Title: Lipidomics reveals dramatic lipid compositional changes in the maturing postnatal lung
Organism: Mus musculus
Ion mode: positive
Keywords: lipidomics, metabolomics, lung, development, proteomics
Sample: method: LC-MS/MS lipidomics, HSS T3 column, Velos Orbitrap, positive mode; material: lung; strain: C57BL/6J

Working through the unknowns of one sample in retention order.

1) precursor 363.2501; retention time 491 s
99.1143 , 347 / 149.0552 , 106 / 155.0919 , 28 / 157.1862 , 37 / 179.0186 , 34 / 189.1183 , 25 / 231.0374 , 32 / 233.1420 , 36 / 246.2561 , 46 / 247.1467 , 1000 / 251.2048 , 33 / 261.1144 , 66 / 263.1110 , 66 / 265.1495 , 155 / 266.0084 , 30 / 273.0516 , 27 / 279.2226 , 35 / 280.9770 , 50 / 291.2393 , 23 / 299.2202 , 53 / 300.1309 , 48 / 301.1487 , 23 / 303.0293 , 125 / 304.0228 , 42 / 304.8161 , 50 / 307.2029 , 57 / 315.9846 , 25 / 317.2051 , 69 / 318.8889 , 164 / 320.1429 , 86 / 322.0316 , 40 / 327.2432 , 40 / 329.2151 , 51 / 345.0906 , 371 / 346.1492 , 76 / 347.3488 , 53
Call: Ion formula probably C22H35O4+. Some main peaks are unassigned, so the spectrum may be mixed.

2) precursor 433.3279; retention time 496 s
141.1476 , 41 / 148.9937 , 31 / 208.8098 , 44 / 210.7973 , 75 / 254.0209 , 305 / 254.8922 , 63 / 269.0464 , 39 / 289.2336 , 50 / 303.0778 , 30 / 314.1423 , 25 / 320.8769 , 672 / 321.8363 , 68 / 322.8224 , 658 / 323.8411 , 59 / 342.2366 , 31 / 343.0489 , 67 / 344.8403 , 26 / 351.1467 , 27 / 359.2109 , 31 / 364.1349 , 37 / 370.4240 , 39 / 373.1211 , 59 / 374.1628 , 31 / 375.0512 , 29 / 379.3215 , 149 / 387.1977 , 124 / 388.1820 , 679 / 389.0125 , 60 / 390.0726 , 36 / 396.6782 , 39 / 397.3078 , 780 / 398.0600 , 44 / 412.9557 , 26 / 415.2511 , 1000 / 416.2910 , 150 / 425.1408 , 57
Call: Ion formula probably C27H45O4+. Some main peaks are unassigned, so the spectrum may be mixed.

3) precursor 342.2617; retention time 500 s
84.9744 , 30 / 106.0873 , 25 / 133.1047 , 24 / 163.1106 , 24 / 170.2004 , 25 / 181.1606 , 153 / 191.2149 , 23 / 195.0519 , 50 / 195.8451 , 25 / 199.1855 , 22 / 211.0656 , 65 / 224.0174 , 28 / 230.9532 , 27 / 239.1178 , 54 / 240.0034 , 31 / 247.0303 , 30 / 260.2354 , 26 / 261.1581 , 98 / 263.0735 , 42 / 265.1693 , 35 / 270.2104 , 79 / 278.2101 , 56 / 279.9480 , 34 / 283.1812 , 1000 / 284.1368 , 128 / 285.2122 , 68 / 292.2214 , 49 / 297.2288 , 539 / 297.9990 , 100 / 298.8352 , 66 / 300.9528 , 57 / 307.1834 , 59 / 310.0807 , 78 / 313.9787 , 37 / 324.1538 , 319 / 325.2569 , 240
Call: The ion is C19H36NO4+. A better scan would help confirm this. Some main peaks are unassigned, so the spectrum may be mixed.

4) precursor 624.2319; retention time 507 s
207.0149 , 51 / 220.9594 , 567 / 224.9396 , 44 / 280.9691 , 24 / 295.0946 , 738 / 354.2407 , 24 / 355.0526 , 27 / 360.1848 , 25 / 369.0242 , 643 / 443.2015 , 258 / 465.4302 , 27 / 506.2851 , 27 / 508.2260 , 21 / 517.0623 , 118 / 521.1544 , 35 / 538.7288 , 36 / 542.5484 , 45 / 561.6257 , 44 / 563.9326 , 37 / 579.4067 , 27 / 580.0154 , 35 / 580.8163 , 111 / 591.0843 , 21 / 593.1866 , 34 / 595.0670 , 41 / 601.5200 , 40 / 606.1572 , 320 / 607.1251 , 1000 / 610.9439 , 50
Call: Likely siloxane background ion. A better scan would help confirm this.

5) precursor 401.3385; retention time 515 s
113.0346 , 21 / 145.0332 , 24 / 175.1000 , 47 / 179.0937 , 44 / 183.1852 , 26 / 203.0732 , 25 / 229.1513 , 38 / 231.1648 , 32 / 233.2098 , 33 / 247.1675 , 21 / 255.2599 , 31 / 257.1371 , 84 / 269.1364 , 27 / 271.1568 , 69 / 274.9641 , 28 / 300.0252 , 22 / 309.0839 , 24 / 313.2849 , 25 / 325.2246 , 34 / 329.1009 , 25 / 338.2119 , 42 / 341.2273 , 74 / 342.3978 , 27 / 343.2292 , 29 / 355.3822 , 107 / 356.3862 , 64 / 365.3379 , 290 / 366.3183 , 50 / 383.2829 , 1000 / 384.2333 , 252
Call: Ion formula probably C27H45O2+. Some main peaks are unassigned, so the spectrum may be mixed.

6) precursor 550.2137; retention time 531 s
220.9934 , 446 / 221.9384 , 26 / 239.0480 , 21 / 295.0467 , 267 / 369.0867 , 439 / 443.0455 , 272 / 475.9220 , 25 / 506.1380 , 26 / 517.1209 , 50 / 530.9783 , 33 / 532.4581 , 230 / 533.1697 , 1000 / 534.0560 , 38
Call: Likely siloxane background ion. A better scan would help confirm this.

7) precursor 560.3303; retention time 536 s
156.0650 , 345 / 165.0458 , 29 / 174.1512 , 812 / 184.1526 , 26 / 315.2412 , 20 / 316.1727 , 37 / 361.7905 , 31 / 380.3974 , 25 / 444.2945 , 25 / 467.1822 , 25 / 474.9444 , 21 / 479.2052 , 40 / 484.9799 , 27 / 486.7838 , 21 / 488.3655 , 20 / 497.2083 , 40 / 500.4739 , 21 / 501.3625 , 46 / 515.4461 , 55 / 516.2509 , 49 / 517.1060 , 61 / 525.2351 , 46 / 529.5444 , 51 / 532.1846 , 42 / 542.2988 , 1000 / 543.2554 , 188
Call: Ion formula probably C28H51NO8P+.
Peak formulas, by exact mass: m/z 542.2988 C28H47O8P+• | m/z 156.0650 C7H10NO3+

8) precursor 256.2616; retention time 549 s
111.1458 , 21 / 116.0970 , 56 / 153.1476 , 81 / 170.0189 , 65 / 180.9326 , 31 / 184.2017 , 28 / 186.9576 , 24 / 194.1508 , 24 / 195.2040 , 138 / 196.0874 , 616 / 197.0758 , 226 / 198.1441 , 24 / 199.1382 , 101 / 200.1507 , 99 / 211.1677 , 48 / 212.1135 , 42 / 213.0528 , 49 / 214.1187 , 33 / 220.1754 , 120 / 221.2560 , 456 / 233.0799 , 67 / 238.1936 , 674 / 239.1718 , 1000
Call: Ion formula probably C16H34NO+. Some main peaks are unassigned, so the spectrum may be mixed.

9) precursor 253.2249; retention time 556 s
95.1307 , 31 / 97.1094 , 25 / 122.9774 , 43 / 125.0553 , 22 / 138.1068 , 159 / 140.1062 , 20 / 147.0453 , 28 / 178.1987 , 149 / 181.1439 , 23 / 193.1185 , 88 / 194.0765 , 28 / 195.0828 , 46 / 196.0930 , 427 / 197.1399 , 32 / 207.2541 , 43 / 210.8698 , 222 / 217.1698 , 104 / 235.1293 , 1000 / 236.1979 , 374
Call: The ion is C15H29N2O+. A better scan would help confirm this. Some main peaks are unassigned, so the spectrum may be mixed.

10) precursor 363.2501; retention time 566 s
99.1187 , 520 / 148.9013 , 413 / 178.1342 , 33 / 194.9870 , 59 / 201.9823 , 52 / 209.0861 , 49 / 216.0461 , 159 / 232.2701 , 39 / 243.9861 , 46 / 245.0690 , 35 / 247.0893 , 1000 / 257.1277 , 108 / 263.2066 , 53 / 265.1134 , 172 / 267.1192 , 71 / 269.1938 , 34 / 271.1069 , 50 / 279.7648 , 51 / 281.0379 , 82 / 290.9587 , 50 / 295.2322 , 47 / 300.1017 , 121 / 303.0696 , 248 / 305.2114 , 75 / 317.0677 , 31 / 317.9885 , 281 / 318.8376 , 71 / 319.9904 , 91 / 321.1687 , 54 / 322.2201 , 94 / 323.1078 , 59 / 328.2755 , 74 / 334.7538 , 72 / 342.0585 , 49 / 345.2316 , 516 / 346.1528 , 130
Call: Ion formula probably C22H35O4+. Some main peaks are unassigned, so the spectrum may be mixed.

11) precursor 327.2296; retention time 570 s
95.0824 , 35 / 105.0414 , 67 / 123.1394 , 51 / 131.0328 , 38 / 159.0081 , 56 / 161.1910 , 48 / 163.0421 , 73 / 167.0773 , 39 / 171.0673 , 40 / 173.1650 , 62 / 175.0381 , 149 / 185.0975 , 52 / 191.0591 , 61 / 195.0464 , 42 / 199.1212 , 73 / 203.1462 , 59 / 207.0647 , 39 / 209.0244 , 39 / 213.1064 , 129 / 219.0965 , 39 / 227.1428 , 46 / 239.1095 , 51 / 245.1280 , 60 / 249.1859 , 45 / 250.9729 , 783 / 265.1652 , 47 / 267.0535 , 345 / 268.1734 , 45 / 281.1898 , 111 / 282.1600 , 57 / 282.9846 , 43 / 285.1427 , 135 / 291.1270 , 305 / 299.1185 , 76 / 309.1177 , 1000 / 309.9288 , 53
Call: Ion formula probably C22H31O2+. Some main peaks are unassigned, so the spectrum may be mixed.

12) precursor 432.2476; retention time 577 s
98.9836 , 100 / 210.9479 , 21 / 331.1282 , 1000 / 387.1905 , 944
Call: Ranked ion formulas (unconfirmed): C21H39NO6P+ (score 0.50, explains 87%). The first would be C21H38NO6P as [M+H]+. If C21H39NO6P+: fragments: 387.1905 C19H32O6P+, 331.1282 C15H24O6P+, 98.9836 H4O4P+. Precursor loses C2H7N to 387.1905.

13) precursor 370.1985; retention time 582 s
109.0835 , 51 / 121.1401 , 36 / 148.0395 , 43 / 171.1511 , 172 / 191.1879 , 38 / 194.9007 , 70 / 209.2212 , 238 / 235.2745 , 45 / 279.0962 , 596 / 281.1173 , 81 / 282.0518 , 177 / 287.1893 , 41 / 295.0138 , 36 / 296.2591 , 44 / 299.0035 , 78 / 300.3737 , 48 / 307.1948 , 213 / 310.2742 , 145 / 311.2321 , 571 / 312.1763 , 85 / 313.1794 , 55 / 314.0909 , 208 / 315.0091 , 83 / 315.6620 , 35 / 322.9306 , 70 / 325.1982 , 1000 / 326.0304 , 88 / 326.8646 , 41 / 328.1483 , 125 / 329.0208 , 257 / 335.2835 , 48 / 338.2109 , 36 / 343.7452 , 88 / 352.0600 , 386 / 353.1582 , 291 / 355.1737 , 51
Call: Ion formula probably C22H28NO4+. Some main peaks are unassigned, so the spectrum may be mixed.

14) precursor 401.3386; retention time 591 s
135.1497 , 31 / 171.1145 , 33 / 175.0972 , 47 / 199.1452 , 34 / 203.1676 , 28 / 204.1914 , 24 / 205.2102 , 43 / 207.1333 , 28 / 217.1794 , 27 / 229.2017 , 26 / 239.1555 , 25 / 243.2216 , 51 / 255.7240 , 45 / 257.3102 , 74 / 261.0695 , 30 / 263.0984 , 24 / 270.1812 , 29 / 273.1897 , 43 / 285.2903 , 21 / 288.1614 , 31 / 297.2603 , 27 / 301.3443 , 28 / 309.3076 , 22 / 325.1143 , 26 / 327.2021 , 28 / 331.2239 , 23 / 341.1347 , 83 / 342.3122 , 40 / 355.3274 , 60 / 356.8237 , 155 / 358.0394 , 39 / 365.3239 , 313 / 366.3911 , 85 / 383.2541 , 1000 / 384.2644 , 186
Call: The ion is C27H45O2+. A better scan would help confirm this. Some main peaks are unassigned, so the spectrum may be mixed.

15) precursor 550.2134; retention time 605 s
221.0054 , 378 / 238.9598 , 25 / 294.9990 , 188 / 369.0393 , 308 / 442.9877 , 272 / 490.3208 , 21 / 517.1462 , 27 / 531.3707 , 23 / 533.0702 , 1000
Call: Likely siloxane background ion. A better scan would help confirm this.

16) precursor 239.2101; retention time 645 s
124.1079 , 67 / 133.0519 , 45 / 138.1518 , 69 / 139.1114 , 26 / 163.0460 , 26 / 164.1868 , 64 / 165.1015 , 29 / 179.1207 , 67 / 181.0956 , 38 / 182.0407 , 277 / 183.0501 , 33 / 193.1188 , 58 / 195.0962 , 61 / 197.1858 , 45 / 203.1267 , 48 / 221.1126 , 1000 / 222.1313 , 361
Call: The ion is C14H27N2O+. A better scan would help confirm this. Some main peaks are unassigned, so the spectrum may be mixed.
